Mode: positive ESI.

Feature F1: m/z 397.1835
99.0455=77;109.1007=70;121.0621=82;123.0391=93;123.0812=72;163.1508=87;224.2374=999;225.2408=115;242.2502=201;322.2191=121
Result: Low-mass fragments fit 123.0812 C8H11O+, 99.0455 C5H7O2+. RT 5.6 min.

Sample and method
Organism or sample type: Ceratotherium simum simum
MS platform: maXis
Preparation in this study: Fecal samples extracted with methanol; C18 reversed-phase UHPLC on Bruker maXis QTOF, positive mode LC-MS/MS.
This injection: material: feces; extract: methanol; method: C18 UHPLC, Bruker maXis QTOF, positive mode
Project: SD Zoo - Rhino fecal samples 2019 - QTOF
